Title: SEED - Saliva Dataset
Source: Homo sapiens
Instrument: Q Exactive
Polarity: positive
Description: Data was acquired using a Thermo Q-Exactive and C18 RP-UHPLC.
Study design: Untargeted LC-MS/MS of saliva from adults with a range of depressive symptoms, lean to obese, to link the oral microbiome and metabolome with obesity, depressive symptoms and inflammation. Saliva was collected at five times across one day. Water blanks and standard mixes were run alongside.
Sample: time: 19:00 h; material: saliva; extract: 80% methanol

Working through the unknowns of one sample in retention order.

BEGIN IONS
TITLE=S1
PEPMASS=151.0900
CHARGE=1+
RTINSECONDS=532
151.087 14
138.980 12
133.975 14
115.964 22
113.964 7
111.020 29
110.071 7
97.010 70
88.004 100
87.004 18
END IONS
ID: Formula: undetermined. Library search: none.

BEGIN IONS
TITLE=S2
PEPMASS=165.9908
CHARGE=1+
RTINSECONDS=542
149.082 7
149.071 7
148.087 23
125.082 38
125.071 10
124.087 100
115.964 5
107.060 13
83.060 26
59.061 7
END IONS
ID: Formula: undetermined. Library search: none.

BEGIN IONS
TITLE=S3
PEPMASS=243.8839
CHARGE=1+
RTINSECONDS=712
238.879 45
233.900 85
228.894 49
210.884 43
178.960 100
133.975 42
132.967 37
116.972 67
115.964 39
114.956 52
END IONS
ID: Reads as inorganic or metal-containing ion.

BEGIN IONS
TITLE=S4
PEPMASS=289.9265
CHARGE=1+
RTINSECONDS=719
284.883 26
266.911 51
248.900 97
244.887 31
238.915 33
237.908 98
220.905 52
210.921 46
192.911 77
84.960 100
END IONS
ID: Reads as inorganic or metal-containing ion.

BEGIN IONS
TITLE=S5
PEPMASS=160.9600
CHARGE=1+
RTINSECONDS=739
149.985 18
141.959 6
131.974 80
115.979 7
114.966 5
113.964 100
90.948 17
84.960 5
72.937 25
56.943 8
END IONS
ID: Reads as inorganic or metal-containing ion.
